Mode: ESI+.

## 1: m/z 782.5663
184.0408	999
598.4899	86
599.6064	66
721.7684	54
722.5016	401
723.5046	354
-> Ion formula probably C44H81NO8P+. RT 19.0 min.

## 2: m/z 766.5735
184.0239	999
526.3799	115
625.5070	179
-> Ion formula probably C44H81NO7P+. RT 19.7 min.

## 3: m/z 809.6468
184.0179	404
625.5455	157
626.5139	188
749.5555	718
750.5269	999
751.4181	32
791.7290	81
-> Ion formula probably C47H90N2O6P+. This scan alone may not settle the call. Much of the strong signal is not assigned to this ion. RT 21.0 min.

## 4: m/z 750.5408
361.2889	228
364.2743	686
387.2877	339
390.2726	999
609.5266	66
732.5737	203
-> Composition C43H77NO7P+; not identified further. Class: Glycerophospholipids. (p = 0.90). RT 20.3 min.
Peak formulas, by exact mass: m/z 387.2877 C25H39O3+; m/z 361.2889 C27H37+

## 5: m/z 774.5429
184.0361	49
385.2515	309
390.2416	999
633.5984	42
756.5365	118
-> Composition C45H77NO7P+; not identified further. Class: Glycerophospholipids. This scan alone may not settle the call. (p = 0.97). RT 19.9 min.
Peak formulas, by exact mass: m/z 184.0361 C4H11NO5P+

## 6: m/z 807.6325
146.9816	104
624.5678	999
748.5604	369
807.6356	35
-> A weak lead: SM 40:2;O2, C45H89N2O6P, [M+Na]+. (p = 0.51). RT 22.5 min.
Peak formulas, by exact mass: m/z 807.6356 C45H89N2NaO6P+ (precursor); m/z 748.5604 C42H80NNaO6P+ (loss of C3H9N); m/z 624.5678 C40H75NNaO2+; m/z 146.9816 C2H5NaO4P+

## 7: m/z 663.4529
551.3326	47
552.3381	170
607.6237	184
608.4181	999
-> Composition C42H64O4P+; not identified further. This scan alone may not settle the call. RT 21.3 min.

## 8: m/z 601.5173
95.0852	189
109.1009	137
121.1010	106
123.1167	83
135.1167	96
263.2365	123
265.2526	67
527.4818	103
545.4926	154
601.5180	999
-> Ion formula probably C39H69O4+. (p = 0.85). RT 22.5 min.
Peak formulas, by exact mass: m/z 601.5180 C39H69O4+ (precursor); m/z 545.4926 C36H65O3+ (loss of C3H4O); m/z 527.4818 C36H63O2+ (loss of C3H6O2); m/z 265.2526 C18H33O+; m/z 263.2365 C18H31O+; m/z 135.1167 C10H15+; m/z 123.1167 C9H15+; m/z 121.1010 C9H13+; m/z 109.1009 C8H13+; m/z 95.0852 C7H11+

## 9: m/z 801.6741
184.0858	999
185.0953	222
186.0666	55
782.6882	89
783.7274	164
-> A weak lead: SM 41:2;O2, C46H91N2O6P, [M+H]+. The selected precursor is its M+2 isotope peak. (p = 0.61). RT 22.7 min.

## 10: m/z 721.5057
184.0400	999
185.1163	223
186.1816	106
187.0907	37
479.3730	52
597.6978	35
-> Ion formula probably C38H73O12+. This scan alone may not settle the call. Much of the strong signal is not assigned to this ion. RT 21.3 min.

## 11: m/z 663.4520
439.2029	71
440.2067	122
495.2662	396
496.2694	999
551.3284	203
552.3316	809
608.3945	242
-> [M+H]+ of C42H63O4P, probably Tris(2,4-di-tert-butylphenyl)phosphate, CC(C)(C)c1ccc(OP(=O)(Oc2ccc(C(C)(C)C)cc2C(C)(C)C)Oc2ccc(C(C)(C)C)cc2C(C)(C)C)c(C(C)(C)C)c1. RT 21.2 min.

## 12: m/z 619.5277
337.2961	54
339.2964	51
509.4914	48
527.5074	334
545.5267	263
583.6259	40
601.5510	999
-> Ion formula probably C39H71O5+. This scan alone may not settle the call. Much of the strong signal is not assigned to this ion. RT 22.5 min.

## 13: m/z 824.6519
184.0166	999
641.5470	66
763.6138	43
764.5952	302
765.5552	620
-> Ion C48H91NO7P+, likely [M+H]+ of C48H90NO7P; structure open. Class: Glycerophospholipids. This scan alone may not settle the call. (p = 0.75). RT 22.7 min.
Peak formulas, by exact mass: m/z 764.5952 C45H83NO6P+ (loss of C3H8O); m/z 641.5470 C42H73O4+; m/z 184.0166 C7H7NO3P+

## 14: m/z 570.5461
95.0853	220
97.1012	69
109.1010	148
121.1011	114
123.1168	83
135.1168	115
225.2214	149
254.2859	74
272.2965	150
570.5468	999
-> Ion formula probably C35H72NO4+. This scan alone may not settle the call. (p = 0.77). RT 22.7 min.
Peak formulas, by exact mass: m/z 570.5468 C35H72NO4+ (precursor); m/z 225.2214 C15H29O+; m/z 135.1168 C10H15+; m/z 123.1168 C9H15+; m/z 121.1011 C9H13+; m/z 109.1010 C8H13+; m/z 97.1012 C7H13+; m/z 95.0853 C7H11+

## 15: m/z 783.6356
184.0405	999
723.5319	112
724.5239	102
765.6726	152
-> Ion formula probably C45H88N2O6P+. This scan alone may not settle the call. RT 20.8 min.

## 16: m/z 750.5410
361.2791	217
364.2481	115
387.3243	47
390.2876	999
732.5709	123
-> Probably PE O-38:6, C43H76NO7P, as [M+H]+. This scan alone may not settle the call. (p = 0.79). RT 20.5 min.
Peak formulas, by exact mass: m/z 387.3243 C26H43O2+; m/z 364.2481 C21H34NO4+

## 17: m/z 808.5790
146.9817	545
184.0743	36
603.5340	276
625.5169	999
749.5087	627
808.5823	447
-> Ion formula probably C44H84NNaO8P+. Class: Glycerophospholipids. (p = 0.64). RT 21.0 min.
Peak formulas, by exact mass: m/z 808.5823 C44H84NNaO8P+ (precursor); m/z 749.5087 C41H75NaO8P+ (loss of C3H9N); m/z 146.9817 C2H5NaO4P+

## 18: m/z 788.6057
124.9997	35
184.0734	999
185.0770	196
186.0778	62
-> Ion formula probably C44H85NO8P+. Class: Glycerophospholipids. The selected precursor is its M+2 isotope peak. (p = 0.90). RT 21.3 min.

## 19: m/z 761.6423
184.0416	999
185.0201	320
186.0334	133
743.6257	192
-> Ion formula probably C43H88N2O6P+. The selected precursor is its M+2 isotope peak. RT 22.1 min.

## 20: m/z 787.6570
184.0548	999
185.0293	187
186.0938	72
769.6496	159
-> Ion formula probably C45H90N2O6P+. The selected precursor is its M+2 isotope peak. RT 22.3 min.

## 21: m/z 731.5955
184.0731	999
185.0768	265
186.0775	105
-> A weak lead: SM 36:2;O2, C41H81N2O6P, [M+H]+. The selected precursor is its M+2 isotope peak. (p = 0.57). RT 18.7 min.

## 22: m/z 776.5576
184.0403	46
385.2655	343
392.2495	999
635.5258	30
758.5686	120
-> Ion C45H79NO7P+, likely [M+H]+ of C45H78NO7P; structure open. Class: Glycerophospholipids. This scan alone may not settle the call. (p = 0.74). RT 21.5 min.

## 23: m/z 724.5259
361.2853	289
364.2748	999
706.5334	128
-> Ion formula probably C41H75NO7P+. This scan alone may not settle the call. (p = 0.82). RT 20.2 min.
Peak formulas, by exact mass: m/z 361.2853 C20H42O3P+

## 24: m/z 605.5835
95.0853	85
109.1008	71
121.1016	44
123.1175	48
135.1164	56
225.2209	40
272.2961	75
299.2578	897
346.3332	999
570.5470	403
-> Precursor loses H2O + NH3 to 570.5470. Low-mass fragments fit 135.1164 C10H15+, 109.1008 C8H13+, 95.0853 C7H11+. RT 22.7 min.

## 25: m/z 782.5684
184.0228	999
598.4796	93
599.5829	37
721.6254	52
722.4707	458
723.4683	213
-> Ion formula probably C44H81NO8P+. This scan alone may not settle the call. RT 19.4 min.

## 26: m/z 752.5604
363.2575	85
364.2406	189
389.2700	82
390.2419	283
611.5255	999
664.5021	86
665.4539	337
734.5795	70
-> Tentative formulas, best first: C50H74NO4+ 0.24. RT 21.2 min.

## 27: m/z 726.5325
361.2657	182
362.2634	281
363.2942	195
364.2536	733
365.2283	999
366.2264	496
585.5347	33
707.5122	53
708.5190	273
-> Composition C41H75NO7P+; not identified further. The selected precursor is its M+2 isotope peak. RT 20.3 min.

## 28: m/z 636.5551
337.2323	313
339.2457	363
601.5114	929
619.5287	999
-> Ion C39H74NO5+, likely [M+NH4]+ of C39H70O5; structure open. RT 22.6 min.

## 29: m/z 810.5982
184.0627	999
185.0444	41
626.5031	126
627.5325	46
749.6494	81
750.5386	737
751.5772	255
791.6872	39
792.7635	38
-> Ion formula probably C46H85NO8P+. Much of the strong signal is not assigned to this ion. RT 21.0 min.

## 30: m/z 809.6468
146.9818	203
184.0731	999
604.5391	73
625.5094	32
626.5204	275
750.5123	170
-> A weak lead: SM 42:4;O2, C47H89N2O6P, [M+H]+. This scan alone may not settle the call. (p = 0.57). RT 21.0 min.
Peak formulas, by exact mass: m/z 184.0731 C5H15NO4P+

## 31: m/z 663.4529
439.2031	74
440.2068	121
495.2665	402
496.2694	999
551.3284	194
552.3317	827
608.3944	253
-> [M+H]+ of C42H63O4P, probably Tris(2,4-di-tert-butylphenyl)phosphate, CC(C)(C)c1ccc(OP(=O)(Oc2ccc(C(C)(C)C)cc2C(C)(C)C)Oc2ccc(C(C)(C)C)cc2C(C)(C)C)c(C(C)(C)C)c1. RT 21.3 min.

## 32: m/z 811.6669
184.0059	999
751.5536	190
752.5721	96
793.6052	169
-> Ion formula probably C47H92N2O6P+. This scan alone may not settle the call. RT 22.6 min.

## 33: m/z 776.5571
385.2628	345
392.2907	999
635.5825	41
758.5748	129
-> Ion formula probably C45H79NO7P+. This scan alone may not settle the call. (p = 0.76). RT 21.7 min.
Peak formulas, by exact mass: m/z 392.2907 C20H43NO4P+

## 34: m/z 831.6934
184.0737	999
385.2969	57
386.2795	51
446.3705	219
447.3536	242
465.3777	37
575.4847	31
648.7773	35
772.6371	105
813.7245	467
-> Ion formula probably C47H96N2O7P+. RT 22.7 min.

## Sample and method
Organism: Homo sapiens
MS platform: LTQ Velos ETD
Material: blood plasma
Method: LC-MS/MS lipidomics positive mode
Clinical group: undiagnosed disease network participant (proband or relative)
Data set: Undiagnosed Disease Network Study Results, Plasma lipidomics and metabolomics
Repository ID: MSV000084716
